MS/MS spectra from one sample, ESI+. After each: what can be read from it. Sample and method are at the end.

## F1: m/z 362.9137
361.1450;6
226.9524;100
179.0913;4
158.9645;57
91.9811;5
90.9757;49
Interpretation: Likely inorganic or metal-containing ion. (p = 0.80). Observed at 9.9 min.

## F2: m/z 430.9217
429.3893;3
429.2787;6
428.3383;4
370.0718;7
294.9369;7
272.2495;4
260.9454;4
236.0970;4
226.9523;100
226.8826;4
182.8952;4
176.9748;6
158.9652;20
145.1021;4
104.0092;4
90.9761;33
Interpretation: Likely inorganic or metal-containing ion. (p = 0.80). Observed at 9.9 min.

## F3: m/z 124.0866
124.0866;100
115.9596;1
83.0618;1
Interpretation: Ion formula probably C6H10N3+. A better scan would help confirm this. Observed at 9.7 min.

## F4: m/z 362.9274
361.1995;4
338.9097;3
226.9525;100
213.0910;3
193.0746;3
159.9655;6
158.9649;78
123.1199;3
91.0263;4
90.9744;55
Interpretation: Likely inorganic or metal-containing ion. (p = 0.80). Observed at 9.8 min.

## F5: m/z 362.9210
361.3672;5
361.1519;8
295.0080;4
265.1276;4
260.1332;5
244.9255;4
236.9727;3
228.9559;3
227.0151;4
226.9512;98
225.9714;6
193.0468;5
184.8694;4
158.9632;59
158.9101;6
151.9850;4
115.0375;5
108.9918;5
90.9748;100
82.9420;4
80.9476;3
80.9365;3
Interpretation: Likely inorganic or metal-containing ion. (p = 0.80). Observed at 9.7 min.

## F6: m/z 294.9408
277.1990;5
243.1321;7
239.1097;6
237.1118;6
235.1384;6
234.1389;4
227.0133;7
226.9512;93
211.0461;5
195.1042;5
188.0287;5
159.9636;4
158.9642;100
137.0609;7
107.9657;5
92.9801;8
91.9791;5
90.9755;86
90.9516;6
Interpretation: Likely salt cluster ion: C4O4F6Na3+. (p = 0.97). Observed at 9.8 min.

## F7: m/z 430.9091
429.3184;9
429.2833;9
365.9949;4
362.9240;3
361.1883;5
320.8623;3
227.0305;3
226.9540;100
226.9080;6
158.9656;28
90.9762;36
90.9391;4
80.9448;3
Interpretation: Likely inorganic or metal-containing ion. (p = 0.80). Observed at 9.9 min.

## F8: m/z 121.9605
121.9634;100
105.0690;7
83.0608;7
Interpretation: Likely inorganic or metal-containing ion. A better scan would help confirm this. (p = 0.56). Observed at 9.7 min.

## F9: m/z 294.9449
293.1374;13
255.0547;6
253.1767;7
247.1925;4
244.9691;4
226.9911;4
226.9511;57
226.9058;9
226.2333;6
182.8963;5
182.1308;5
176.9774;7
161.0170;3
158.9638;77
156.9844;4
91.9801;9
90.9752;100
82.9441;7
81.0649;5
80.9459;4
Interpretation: Likely inorganic or metal-containing ion. (p = 0.80). Observed at 9.7 min.

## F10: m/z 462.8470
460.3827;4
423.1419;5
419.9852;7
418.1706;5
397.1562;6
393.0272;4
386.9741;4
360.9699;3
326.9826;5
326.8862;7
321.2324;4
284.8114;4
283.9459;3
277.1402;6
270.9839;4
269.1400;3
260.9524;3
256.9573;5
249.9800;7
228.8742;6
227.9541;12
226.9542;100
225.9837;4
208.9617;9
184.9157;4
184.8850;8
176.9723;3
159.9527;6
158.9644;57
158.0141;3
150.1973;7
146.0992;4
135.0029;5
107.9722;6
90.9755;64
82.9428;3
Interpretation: Likely inorganic or metal-containing ion. A better scan would help confirm this. (p = 0.66). Observed at 9.6 min.

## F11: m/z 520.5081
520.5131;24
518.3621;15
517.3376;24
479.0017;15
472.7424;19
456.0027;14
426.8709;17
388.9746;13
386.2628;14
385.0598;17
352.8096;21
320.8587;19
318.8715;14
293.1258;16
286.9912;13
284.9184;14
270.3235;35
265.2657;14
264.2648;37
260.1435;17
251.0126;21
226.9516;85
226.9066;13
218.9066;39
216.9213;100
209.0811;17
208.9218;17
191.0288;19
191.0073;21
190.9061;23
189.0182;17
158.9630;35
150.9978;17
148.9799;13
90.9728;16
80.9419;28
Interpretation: Composition C34H66NO2+; not identified further. A better scan would help confirm this. Some main peaks are unassigned, so the spectrum may be mixed. Observed at 9.7 min.

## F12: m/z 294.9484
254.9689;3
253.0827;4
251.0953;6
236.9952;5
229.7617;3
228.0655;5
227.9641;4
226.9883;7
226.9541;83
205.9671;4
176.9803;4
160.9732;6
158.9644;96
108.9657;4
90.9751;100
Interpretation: Likely inorganic or metal-containing ion. (p = 0.80). Observed at 9.7 min.

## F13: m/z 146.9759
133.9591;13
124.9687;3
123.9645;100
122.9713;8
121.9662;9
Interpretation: Likely inorganic or metal-containing ion. (p = 0.80). Observed at 9.7 min.

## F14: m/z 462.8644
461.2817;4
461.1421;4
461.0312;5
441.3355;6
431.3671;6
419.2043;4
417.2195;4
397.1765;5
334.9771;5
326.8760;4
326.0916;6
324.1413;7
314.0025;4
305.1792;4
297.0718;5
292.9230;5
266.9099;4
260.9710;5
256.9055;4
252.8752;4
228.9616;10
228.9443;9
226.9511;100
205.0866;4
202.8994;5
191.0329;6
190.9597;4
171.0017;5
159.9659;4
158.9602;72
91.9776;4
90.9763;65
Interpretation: Likely inorganic or metal-containing ion. (p = 0.80). Observed at 9.7 min.

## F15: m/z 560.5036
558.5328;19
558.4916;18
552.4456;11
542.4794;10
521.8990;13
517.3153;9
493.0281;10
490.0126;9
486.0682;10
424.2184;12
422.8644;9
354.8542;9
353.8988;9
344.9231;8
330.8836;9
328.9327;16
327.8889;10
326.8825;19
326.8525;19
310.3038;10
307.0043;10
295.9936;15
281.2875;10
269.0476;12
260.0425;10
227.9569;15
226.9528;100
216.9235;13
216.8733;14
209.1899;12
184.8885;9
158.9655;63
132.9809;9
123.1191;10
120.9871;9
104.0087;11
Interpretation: Ion formula probably C36H66NO3+. A better scan would help confirm this. Observed at 9.8 min.

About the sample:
Organism or sample type: Homo sapiens
Instrument: impact
Material: feces
Method: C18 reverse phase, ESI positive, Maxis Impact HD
Extract: ethanol-water (9:1)
Clinical group: healthy
Time: day 18
Project: Malawi Legume Study
Accession: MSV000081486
